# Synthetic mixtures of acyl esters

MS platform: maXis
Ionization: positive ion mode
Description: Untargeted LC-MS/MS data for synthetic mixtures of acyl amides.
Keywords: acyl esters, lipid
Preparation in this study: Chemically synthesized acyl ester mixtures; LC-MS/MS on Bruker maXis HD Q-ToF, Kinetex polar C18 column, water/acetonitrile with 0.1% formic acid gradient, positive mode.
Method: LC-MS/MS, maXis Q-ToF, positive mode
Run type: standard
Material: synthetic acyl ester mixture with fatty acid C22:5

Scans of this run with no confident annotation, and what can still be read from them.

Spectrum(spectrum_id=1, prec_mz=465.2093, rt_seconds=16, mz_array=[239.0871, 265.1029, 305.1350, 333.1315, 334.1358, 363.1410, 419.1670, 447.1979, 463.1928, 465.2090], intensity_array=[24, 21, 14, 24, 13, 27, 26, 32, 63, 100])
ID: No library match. No formula scored well. Losses from the precursor: H2O to 447.1979, C2H6O to 419.1670.

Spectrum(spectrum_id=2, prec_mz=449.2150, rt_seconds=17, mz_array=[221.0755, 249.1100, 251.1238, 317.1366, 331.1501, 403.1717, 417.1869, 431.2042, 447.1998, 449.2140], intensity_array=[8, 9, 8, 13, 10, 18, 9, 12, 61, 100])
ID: Ion formula probably C22H34NaO8+.

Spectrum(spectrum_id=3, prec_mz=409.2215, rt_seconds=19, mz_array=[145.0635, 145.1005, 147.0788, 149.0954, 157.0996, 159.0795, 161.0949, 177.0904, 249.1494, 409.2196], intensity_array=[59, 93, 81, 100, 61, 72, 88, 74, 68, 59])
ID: Ion formula probably C22H33O7+. Confidence 0.61.
Peak assignments: m/z 145.0635 C10H9O+ | m/z 149.0954 C10H13O+ | m/z 159.0795 C11H11O+ | m/z 161.0949 C11H13O+ | m/z 177.0904 C11H13O2+ | m/z 409.2196 C22H33O7+ (precursor)

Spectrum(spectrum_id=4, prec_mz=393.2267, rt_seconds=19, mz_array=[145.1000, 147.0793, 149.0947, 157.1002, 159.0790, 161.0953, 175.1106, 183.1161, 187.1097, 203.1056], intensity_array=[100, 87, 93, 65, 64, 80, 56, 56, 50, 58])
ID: Ion C22H33O6+, likely [M+H]+ of C22H32O6; structure open. Confidence 0.79.
Peak assignments: m/z 147.0793 C10H11O+ | m/z 149.0947 C10H13O+ | m/z 159.0790 C11H11O+ | m/z 161.0953 C11H13O+ | m/z 175.1106 C12H15O+ | m/z 183.1161 C14H15+ | m/z 203.1056 C13H15O2+

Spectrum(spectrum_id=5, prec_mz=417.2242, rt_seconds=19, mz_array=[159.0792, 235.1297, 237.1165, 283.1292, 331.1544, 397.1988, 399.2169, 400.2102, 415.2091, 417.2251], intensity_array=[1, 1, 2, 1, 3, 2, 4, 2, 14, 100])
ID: Ion formula probably C22H34NaO6+.

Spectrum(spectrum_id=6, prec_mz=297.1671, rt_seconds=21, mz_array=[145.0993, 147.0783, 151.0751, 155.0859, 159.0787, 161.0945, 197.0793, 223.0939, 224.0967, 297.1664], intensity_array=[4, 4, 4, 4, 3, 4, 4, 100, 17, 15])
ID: Ion formula probably C14H26NaO5+. Confidence 0.59.
Peak assignments: m/z 223.0939 C10H16NaO4+ | m/z 297.1664 C14H26NaO5+ (precursor)

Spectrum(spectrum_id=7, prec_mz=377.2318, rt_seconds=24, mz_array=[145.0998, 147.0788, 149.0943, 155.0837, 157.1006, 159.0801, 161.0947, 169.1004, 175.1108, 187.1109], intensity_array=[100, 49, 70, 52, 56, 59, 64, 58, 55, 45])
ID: Ion C22H33O5+, likely [M+H]+ of C22H32O5; structure open. Confidence 0.84.
Peak assignments: m/z 159.0801 C11H11O+ | m/z 161.0947 C11H13O+ | m/z 175.1108 C12H15O+ | m/z 187.1109 C13H15O+

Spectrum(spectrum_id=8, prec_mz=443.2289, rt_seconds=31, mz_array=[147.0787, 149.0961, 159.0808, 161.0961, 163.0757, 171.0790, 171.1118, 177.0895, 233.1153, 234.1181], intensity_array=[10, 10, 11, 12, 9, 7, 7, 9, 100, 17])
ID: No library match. No formula scored well. Fragments with one fitting formula: 149.0961 C10H13O+.

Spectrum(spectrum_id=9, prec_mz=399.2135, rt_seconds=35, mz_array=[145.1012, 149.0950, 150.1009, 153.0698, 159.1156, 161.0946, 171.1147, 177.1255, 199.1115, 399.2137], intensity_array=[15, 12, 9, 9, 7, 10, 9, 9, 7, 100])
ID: Ion C22H32NaO5+, likely [M+Na]+ of C22H32O5; structure open. Confidence 0.78.
Peak assignments: m/z 149.0950 C10H13O+ | m/z 153.0698 C12H9+ | m/z 161.0946 C11H13O+ | m/z 199.1115 C14H15O+ | m/z 399.2137 C22H32NaO5+ (precursor)

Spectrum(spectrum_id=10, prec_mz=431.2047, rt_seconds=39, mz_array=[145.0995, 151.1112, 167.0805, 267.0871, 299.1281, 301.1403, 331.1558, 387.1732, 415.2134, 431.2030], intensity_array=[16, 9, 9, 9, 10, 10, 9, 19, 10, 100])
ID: Ion formula probably C24H31O7+. The call may need more than this one scan.

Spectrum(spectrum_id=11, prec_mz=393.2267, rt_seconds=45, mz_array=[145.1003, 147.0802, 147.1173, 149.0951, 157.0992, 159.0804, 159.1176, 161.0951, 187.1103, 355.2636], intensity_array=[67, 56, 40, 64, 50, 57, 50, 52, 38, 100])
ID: Ion C22H33O6+, likely [M+H]+ of C22H32O6; structure open. Confidence 0.78.
Peak assignments: m/z 147.0802 C10H11O+ | m/z 149.0951 C10H13O+ | m/z 159.0804 C11H11O+ | m/z 161.0951 C11H13O+ | m/z 187.1103 C13H15O+

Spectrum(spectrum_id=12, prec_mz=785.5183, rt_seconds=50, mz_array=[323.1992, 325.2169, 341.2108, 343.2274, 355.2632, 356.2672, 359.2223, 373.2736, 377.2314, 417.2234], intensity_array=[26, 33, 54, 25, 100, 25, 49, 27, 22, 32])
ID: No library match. No formula scored well.

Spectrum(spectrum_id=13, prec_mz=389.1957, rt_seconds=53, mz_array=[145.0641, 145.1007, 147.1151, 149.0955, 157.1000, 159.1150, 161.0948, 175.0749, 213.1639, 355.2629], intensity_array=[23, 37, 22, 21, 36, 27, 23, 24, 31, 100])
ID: Ion formula probably C22H29O6+. Confidence 0.83.
Peak assignments: m/z 145.0641 C10H9O+ | m/z 149.0955 C10H13O+ | m/z 161.0948 C11H13O+ | m/z 175.0749 C11H11O2+ | m/z 213.1639 C16H21+

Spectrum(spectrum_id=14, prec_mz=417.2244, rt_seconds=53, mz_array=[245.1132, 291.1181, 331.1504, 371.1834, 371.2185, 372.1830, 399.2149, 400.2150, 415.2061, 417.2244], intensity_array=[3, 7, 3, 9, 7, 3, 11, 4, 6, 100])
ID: Composition C22H34NaO6+; not identified further.

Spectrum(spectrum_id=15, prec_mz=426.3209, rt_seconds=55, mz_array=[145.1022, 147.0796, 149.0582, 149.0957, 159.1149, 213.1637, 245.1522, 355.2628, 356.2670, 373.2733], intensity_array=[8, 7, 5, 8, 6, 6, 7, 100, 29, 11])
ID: Likely cholic acid, CC(CCC(=O)O)C1CCC2C3C(O)CC4CC(O)CCC4(C)C3CC(O)C12C or a close isomer (C24H40O5, [M+NH4]+). Likely class: Steroids and steroid derivatives. Confidence 0.89.
Peak assignments: m/z 147.0796 C10H11O+ | m/z 149.0582 C9H9O2+ | m/z 149.0957 C10H13O+ | m/z 213.1637 C16H21+ | m/z 355.2628 C24H35O2+ | m/z 373.2733 C24H37O3+
Ranked candidates for C24H40O5 [M+NH4]+: 0.21 cholic acid, CC(CCC(=O)O)C1CCC2C3C(O)CC4CC(O)CCC4(C)C3CC(O)C12C | 0.05 1beta,3alpha,7alpha-Trihydroxy-5beta-cholan-24-oic Acid, CC(CCC(=O)O)C1CCC2C3C(O)CC4CC(O)CC(O)C4(C)C3CCC12C | 0.05 CC(CCC(=O)O)C1CC(O)C2C3CCC4CC(O)CCC4(C)C3C(O)CC12C | 0.05 avicholic acid, CC(CCC(=O)O)C1C(O)CC2C3C(O)CC4CC(O)CCC4(C)C3CCC21C | 0.64 none of these

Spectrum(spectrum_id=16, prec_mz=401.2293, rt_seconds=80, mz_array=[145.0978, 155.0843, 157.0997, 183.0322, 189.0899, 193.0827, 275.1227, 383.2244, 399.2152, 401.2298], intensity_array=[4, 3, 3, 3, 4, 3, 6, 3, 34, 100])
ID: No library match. No formula scored well. Fragments with one fitting formula: 155.0843 C12H11+.

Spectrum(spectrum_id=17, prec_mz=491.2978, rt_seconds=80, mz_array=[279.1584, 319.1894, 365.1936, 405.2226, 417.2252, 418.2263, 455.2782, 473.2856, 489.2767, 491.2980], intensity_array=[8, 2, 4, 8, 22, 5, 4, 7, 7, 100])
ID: Ion formula probably C26H44NaO7+. Confidence 0.65.
Peak assignments: m/z 279.1584 C16H23O4+ | m/z 319.1894 C19H27O4+ | m/z 405.2226 C21H34NaO6+ | m/z 417.2252 C22H34NaO6+ | m/z 473.2856 C26H42NaO6+ | m/z 491.2980 C26H44NaO7+ (precursor)

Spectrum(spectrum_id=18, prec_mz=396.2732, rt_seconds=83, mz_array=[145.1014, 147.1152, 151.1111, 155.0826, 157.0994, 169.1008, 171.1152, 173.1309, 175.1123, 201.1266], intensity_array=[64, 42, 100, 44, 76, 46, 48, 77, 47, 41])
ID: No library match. No formula scored well. Fragments with one fitting formula: 151.1111 C10H15O+.

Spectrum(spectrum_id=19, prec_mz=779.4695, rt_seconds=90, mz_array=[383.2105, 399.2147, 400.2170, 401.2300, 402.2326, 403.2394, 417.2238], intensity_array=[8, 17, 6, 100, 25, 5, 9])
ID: Ion formula probably C44H68NaO10+. Confidence 0.71.
Peak assignments: m/z 399.2147 C24H31O5+

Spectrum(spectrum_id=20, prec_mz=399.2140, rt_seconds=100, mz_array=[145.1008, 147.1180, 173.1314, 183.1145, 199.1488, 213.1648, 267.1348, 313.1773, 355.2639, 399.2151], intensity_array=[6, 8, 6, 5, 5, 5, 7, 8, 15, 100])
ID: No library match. No formula scored well.

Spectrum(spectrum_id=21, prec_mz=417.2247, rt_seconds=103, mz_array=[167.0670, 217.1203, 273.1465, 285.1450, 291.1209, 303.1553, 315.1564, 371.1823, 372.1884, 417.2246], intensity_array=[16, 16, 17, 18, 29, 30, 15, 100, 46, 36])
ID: Ion formula probably C22H34NaO6+. Confidence 0.84.
Peak assignments: m/z 167.0670 C7H12NaO3+ | m/z 273.1465 C17H21O3+ | m/z 285.1450 C16H22NaO3+ | m/z 291.1209 C16H19O5+ | m/z 303.1553 C16H24NaO4+ | m/z 371.1823 C20H28NaO5+ | m/z 417.2246 C22H34NaO6+ (precursor)

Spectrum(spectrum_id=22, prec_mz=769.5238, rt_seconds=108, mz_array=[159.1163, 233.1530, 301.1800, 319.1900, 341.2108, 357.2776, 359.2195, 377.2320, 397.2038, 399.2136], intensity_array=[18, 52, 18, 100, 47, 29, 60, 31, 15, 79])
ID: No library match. No formula scored well.

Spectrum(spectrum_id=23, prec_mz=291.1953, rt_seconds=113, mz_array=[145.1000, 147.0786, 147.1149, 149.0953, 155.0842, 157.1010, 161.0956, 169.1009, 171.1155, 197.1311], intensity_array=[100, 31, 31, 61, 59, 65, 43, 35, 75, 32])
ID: Ion C18H27O3+, likely [M+H]+ of C18H26O3; structure open. Confidence 0.83.
Peak assignments: m/z 149.0953 C10H13O+ | m/z 155.0842 C12H11+ | m/z 161.0956 C11H13O+ | m/z 197.1311 C15H17+

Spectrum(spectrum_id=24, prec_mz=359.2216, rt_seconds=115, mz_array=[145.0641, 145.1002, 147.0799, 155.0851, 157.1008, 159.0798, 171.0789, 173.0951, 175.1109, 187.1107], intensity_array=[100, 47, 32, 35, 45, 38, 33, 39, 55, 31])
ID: Ion C22H31O4+, likely [M+H]+ of C22H30O4; structure open. Confidence 0.77.
Peak assignments: m/z 145.0641 C10H9O+ | m/z 147.0799 C10H11O+ | m/z 155.0851 C12H11+ | m/z 159.0798 C11H11O+ | m/z 171.0789 C12H11O+ | m/z 173.0951 C12H13O+ | m/z 175.1109 C12H15O+ | m/z 187.1107 C13H15O+

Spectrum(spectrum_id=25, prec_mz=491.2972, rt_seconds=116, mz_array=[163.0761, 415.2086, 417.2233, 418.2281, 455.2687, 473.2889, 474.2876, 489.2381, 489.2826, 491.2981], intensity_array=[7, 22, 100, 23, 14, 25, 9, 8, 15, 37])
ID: Ion formula probably C26H44NaO7+. Confidence 0.59.
Peak assignments: m/z 417.2233 C22H34NaO6+ | m/z 491.2981 C26H44NaO7+ (precursor)

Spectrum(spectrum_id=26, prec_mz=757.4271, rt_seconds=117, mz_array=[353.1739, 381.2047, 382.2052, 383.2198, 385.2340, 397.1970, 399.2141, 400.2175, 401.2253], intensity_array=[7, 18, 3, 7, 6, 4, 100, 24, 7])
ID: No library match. Ranked ion formulas (unconfirmed): C41H61N2O11+, score 0.21.

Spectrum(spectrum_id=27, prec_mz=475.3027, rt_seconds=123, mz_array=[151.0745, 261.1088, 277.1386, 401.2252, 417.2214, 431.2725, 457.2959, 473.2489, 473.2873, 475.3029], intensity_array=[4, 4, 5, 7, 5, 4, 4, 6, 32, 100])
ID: Ion formula probably C26H44NaO6+.

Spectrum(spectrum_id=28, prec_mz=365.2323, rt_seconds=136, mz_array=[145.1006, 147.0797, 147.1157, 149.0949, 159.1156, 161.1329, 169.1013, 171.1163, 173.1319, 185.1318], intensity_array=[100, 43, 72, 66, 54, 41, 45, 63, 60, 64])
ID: Ion C21H33O5+, likely [M+H]+ of C21H32O5; structure open. Confidence 0.76.
Peak assignments: m/z 147.0797 C10H11O+ | m/z 149.0949 C10H13O+
Ranked candidates for C21H32O5 [M+H]+: 0.08 5beta-dihydrocortisol, CC12CCC(=O)CC1CCC1C2C(O)CC2(C)C1CCC2(O)C(=O)CO | 0.04 CC(=O)OCC1(C)C(O)CCC2(C)C1CC(O)C13CC(=O)C(CCC21)C3 | 0.03 Mycinamicin IV aglycone, CCC1OC(=O)C=CC(C)C(O)C(C)CC(C)C(=O)C=CC=CC1CO | 0.85 none of these

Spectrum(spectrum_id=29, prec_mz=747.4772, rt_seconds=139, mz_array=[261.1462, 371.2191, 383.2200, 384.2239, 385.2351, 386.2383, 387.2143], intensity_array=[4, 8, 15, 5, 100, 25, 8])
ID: Ion formula probably C44H68NaO8+. Confidence 0.76.
Peak assignments: m/z 261.1462 C14H22NaO3+ | m/z 383.2200 C24H31O4+

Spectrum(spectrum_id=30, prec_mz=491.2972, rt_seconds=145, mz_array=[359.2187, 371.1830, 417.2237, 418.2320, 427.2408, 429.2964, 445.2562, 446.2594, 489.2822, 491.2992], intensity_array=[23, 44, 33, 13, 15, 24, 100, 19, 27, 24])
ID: Ion formula probably C26H44NaO7+. Confidence 0.65.
Peak assignments: m/z 359.2187 C20H32NaO4+ | m/z 417.2237 C22H34NaO6+ | m/z 418.2320 C22H35NaO6+• | m/z 429.2964 C25H42NaO4+ | m/z 445.2562 C24H38NaO6+ | m/z 491.2992 C26H44NaO7+ (precursor)
